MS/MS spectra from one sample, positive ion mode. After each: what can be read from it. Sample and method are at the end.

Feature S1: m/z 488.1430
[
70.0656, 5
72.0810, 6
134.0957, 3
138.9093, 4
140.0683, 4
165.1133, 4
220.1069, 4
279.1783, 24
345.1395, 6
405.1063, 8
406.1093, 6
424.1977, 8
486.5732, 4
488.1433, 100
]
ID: Fragments with one fitting formula: 72.0810 C4H10N+, 70.0656 C4H8N+. Possible markers: 70.0656 (proline immonium). Eluted at 1.5 min.

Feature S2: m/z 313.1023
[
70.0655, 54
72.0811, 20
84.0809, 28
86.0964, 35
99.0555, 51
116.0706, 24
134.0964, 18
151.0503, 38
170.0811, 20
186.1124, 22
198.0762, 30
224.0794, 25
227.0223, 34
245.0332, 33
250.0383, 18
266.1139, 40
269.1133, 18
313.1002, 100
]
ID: Losses from the precursor: CO2 to 269.1133, C6H10O5 to 151.0503. Fragments with one fitting formula: 134.0964 C9H12N+, 116.0706 C5H10NO2+, 99.0555 C4H7N2O+, 86.0964 C5H12N+, 84.0809 C5H10N+, 72.0811 C4H10N+, 70.0655 C4H8N+. Possible markers: 86.0964 (leucine or isoleucine immonium), 84.0809 (lysine or pipecolate immonium), 70.0655 (proline immonium). Eluted at 1.6 min.

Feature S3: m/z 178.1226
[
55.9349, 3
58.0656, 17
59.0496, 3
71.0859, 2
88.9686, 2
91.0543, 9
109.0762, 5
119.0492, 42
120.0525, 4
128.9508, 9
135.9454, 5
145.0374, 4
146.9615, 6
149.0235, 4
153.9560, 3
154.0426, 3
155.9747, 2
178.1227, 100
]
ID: [M]+ of C11H16NO; best candidate, uncertain: trimethyl(phenacyl)azanium, C[N+](C)(C)CC(=O)c1ccccc1. Eluted at 1.7 min.
Candidates for C11H16NO [M]+, with the chance of each: trimethyl(phenacyl)azanium, C[N+](C)(C)CC(=O)c1ccccc1: 61%; not listed: 39%
Annotated peaks: m/z 178.1227 C11H16NO+ (precursor); m/z 119.0492 C8H7O+ loss of C3H9N; m/z 91.0543 C7H7+ loss of C4H9NO; m/z 71.0859 C5H11+; m/z 59.0496 C3H7O+; m/z 58.0656 C3H8N+

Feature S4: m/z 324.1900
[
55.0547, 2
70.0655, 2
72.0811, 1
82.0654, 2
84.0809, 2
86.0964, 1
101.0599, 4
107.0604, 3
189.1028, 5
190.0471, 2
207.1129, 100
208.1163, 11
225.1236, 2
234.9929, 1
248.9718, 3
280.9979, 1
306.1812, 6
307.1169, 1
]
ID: Tentative composition C16H26N3O4+. Eluted at 1.6 min.
Annotated peaks: m/z 306.1812 C16H24N3O3+ loss of H2O; m/z 207.1129 C11H15N2O2+; m/z 189.1028 C11H13N2O+; m/z 101.0599 C5H9O2+

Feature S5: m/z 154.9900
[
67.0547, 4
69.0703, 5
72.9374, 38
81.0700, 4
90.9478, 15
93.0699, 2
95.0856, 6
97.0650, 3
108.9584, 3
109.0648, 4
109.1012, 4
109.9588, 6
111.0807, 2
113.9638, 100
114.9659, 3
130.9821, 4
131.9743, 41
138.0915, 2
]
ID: Likely inorganic or metal-containing ion. Eluted at 1.5 min.

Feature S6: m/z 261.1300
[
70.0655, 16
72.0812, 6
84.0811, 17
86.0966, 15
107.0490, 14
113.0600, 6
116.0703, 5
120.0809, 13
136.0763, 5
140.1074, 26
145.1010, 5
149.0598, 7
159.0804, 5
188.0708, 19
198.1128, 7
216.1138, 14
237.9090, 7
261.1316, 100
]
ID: Fragments with one fitting formula: 145.1010 C11H13+, 116.0703 C5H10NO2+. Eluted at 1.6 min.

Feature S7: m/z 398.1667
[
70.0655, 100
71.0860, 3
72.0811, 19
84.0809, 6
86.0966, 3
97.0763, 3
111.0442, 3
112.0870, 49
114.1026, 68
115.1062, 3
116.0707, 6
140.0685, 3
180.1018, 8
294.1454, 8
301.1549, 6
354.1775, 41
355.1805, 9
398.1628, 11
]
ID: Losses from the precursor: CO2 to 354.1775. Fragments with one fitting formula: 116.0707 C5H10NO2+, 84.0809 C5H10N+, 72.0811 C4H10N+, 70.0655 C4H8N+. Possible markers: 70.0655 (proline immonium). Eluted at 1.6 min.

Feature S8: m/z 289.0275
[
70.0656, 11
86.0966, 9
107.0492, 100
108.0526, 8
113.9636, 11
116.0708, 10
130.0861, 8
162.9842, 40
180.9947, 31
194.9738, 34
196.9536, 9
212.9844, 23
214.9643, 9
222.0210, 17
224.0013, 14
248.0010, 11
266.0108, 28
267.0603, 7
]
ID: Fragments with one fitting formula: 86.0966 C5H12N+, 70.0656 C4H8N+. Eluted at 1.6 min.

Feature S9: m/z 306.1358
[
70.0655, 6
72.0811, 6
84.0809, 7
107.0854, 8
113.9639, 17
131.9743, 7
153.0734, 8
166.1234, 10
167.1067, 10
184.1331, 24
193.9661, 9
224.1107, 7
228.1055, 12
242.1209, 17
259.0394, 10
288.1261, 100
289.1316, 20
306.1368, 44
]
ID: Tentative composition C16H20NO5+. This scan alone may not settle the call. Eluted at 1.6 min.

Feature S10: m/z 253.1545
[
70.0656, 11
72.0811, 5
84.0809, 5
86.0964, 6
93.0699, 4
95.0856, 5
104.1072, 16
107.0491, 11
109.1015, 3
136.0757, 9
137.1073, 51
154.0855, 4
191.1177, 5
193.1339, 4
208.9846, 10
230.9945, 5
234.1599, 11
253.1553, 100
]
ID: Tentative composition C13H21N2O3+. Eluted at 1.6 min.
Candidates for C13H20N2O3 [M+H]+, with the chance of each: NCCCCNC(Cc1ccc(O)cc1)C(=O)O: 15%; 2-amino-6-[(2-hydroxyphenyl)methylamino]hexanoic acid, NC(CCCCNCc1ccccc1O)C(=O)O: 7%; not listed: 78%
Annotated peaks: m/z 253.1553 C13H21N2O3+ (precursor); m/z 193.1339 C11H17N2O+ loss of C2H4O2; m/z 191.1177 C11H15N2O+ loss of C2H6O2; m/z 154.0855 C8H12NO2+ loss of C5H9NO; m/z 137.1073 C8H13N2+; m/z 136.0757 C8H10NO+; m/z 109.1015 C8H13+; m/z 107.0491 C7H7O+; m/z 104.1072 C5H14NO+; m/z 95.0856 C7H11+; m/z 93.0699 C7H9+; m/z 86.0964 C5H12N+; m/z 84.0809 C5H10N+; m/z 72.0811 C4H10N+; m/z 70.0656 C4H8N+

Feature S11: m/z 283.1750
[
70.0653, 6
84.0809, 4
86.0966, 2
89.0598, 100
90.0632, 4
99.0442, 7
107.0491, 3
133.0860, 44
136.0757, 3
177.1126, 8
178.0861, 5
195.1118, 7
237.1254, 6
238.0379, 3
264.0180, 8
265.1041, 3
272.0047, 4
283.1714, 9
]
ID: Likely Hexaethylene glycol, OCCOCCOCCOCCOCCOCCO (C12H26O7, [M+H]+). Likely class: Organooxygen compounds. Eluted at 1.7 min.
Candidates for C12H26O7 [M+H]+, with the chance of each: Hexaethylene glycol, OCCOCCOCCOCCOCCOCCO: 90%; not listed: 10%
Annotated peaks: m/z 177.1126 C8H17O4+ from *CCOCCOCCOCCO; m/z 99.0442 C5H7O2+; m/z 89.0598 C4H9O2+ from *CCOCCO

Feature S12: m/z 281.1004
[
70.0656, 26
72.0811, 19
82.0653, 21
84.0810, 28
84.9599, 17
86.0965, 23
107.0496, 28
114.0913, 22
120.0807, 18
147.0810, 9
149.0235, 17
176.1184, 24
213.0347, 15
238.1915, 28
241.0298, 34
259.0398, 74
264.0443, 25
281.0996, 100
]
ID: Fragments with one fitting formula: 120.0807 C8H10N+, 86.0965 C5H12N+, 84.0810 C5H10N+, 82.0653 C5H8N+, 72.0811 C4H10N+, 70.0656 C4H8N+. Possible markers: 120.0807 (phenylalanine immonium), 86.0965 (leucine or isoleucine immonium), 84.0810 (lysine or pipecolate immonium). Eluted at 1.6 min.

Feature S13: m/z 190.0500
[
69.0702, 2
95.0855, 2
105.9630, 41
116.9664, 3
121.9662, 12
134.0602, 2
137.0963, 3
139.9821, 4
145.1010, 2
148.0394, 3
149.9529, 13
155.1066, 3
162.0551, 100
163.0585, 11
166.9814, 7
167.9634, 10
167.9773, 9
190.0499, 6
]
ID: Likely Kynurenic acid, O=C(O)c1cc(=O)c2ccccc2[nH]1 or a close isomer (C10H7NO3, [M+H]+). Likely class: Quinolines and derivatives. Eluted at 1.6 min.
Candidates for C10H7NO3 [M+H]+, with the chance of each: Kynurenic acid, O=C(O)c1cc(=O)c2ccccc2[nH]1: 40%; not listed: 60%
Annotated peaks: m/z 190.0499 C10H8NO3+ (precursor); m/z 162.0551 C9H8NO2+ loss of CO

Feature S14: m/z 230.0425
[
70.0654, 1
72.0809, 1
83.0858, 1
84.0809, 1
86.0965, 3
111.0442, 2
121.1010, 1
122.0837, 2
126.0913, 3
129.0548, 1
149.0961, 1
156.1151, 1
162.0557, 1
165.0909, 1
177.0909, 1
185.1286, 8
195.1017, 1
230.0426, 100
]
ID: Composition C10H9NNaO4+; not identified further. This ion alone may not settle the call. Eluted at 1.7 min.

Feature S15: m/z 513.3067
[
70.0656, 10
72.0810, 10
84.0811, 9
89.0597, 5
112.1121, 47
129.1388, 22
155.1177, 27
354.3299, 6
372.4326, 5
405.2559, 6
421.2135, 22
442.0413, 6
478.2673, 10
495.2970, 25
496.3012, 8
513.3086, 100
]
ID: Losses from the precursor: H2O to 495.2970, H2O + NH3 to 478.2673. Fragments with one fitting formula: 129.1388 C7H17N2+, 112.1121 C7H14N+, 89.0597 C4H9O2+, 84.0811 C5H10N+, 72.0810 C4H10N+, 70.0656 C4H8N+. Possible markers: 84.0811 (lysine or pipecolate immonium), 70.0656 (proline immonium). Candidate ion formulas, none certain: C28H41N4O5+ (87% of fragment height). Eluted at 1.5 min.

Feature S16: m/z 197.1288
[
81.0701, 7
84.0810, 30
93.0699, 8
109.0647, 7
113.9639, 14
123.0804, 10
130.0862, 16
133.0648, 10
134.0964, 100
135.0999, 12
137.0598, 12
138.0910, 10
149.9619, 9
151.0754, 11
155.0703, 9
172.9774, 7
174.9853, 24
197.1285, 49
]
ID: [M+H]+ of C10H16N2O2; best candidate, uncertain: alpha-Amino-1H-pyrrole-1-hexanoic acid, NC(CCCCn1cccc1)C(=O)O. Likely class: Carboxylic acids and derivatives. Eluted at 1.6 min.
Candidates for C10H16N2O2 [M+H]+, with the chance of each: alpha-Amino-1H-pyrrole-1-hexanoic acid, NC(CCCCn1cccc1)C(=O)O: 55%; Amyclenomycin, NC1C=CC(CCC(N)C(=O)O)C=C1: 6%; not listed: 39%
Annotated peaks: m/z 197.1285 C10H17N2O2+ (precursor); m/z 151.0754 C9H11O2+ loss of CH6N2; m/z 138.0910 C8H12NO+ loss of C2H5NO; m/z 137.0598 C8H9O2+ loss of C2H8N2; m/z 134.0964 C9H12N+ loss of CH5NO2; m/z 133.0648 C9H9O+ loss of CH8N2O; m/z 130.0862 C6H12NO2+ loss of C4H5N; m/z 123.0804 C8H11O+ loss of C2H6N2O; m/z 109.0647 C7H9O+ loss of C3H8N2O; m/z 93.0699 C7H9+; m/z 84.0810 C5H10N+; m/z 81.0701 C6H9+

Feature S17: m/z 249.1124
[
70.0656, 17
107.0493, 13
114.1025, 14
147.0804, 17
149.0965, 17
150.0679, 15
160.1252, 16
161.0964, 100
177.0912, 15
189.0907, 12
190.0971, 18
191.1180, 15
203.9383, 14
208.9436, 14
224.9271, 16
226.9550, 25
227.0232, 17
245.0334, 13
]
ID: Losses from the precursor: C2H4O2 to 189.0907. Fragments with one fitting formula: 70.0656 C4H8N+. Possible markers: 70.0656 (proline immonium). Eluted at 1.6 min.

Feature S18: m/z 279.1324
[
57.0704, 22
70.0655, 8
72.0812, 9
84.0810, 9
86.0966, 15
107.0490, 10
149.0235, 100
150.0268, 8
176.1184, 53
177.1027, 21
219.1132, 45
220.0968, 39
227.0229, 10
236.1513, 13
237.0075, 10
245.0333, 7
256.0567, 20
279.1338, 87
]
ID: Tentative composition C14H19N2O4+. This spectrum alone may not be enough to confirm it. Eluted at 1.6 min.
Candidates for C14H18N2O4 [M+H]+, with the chance of each: alpha-ribazole, Cc1cc2ncn(C3OC(CO)C(O)C3O)c2cc1C: 42%; not listed: 58%
Annotated peaks: m/z 279.1338 C14H19N2O4+ (precursor); m/z 220.0968 C12H14NO3+ loss of C2H5NO; m/z 219.1132 C12H15N2O2+ loss of C2H4O2; m/z 177.1027 C10H13N2O+; m/z 149.0235 C8H5O3+; m/z 107.0490 C7H7O+; m/z 86.0966 C5H12N+; m/z 84.0810 C5H10N+; m/z 72.0812 C4H10N+; m/z 70.0655 C4H8N+; m/z 57.0704 C4H9+

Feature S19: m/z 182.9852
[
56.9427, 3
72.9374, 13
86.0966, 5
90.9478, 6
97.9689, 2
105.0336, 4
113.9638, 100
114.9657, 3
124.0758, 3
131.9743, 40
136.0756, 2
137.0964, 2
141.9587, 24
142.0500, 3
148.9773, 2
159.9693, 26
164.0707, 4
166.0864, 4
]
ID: Likely inorganic or metal-containing ion. Eluted at 1.6 min.

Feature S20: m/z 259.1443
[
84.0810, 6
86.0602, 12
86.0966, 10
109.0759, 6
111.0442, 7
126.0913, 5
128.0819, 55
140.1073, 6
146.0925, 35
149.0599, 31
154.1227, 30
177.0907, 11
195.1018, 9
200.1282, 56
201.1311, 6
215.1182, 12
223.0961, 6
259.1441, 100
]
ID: Fragments with one fitting formula: 109.0759 C6H9N2+, 86.0966 C5H12N+, 86.0602 C4H8NO+, 84.0810 C5H10N+. Possible markers: 86.0966 (leucine or isoleucine immonium). Eluted at 1.6 min.

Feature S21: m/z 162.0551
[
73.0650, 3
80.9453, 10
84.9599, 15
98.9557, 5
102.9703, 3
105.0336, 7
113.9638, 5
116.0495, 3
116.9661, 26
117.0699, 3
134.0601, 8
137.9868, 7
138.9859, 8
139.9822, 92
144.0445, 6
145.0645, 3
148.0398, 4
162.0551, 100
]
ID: Composition C9H8NO2+; not identified further. May be an in-source fragment. Some main peaks are unassigned, so the spectrum may be mixed. Eluted at 1.6 min.

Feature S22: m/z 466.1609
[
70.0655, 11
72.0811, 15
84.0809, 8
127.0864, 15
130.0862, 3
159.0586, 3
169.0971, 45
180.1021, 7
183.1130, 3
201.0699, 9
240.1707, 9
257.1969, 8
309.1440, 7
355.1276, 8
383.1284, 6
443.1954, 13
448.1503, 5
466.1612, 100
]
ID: Losses from the precursor: H2O to 448.1503. Fragments with one fitting formula: 84.0809 C5H10N+, 72.0811 C4H10N+, 70.0655 C4H8N+. Possible markers: 84.0809 (lysine or pipecolate immonium), 70.0655 (proline immonium). Eluted at 1.5 min.

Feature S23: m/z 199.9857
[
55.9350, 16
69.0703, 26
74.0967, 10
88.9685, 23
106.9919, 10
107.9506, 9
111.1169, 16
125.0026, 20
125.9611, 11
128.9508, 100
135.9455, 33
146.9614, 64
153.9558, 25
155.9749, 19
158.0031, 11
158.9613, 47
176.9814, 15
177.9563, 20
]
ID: Likely inorganic or metal-containing ion. Eluted at 1.6 min.

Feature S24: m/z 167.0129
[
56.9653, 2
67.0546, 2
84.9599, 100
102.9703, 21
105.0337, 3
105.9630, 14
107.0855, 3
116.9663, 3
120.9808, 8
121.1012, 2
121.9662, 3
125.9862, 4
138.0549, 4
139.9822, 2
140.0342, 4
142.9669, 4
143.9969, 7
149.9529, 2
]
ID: Likely inorganic or metal-containing ion. Eluted at 1.5 min.

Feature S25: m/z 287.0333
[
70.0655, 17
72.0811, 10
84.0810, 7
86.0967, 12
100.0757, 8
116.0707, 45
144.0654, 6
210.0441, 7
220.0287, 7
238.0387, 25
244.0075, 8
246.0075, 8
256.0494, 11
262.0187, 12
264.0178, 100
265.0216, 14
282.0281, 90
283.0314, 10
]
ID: Fragments with one fitting formula: 144.0654 C6H10NO3+, 86.0967 C5H12N+, 84.0810 C5H10N+, 72.0811 C4H10N+, 70.0655 C4H8N+. Possible markers: 70.0655 (proline immonium). Eluted at 1.6 min.

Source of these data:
Source: Rattus norvegicus
MS platform: Q Exactive
Material: feces
Data set: ONR RatStudy
Keywords: Sleep Deprivation
Accession: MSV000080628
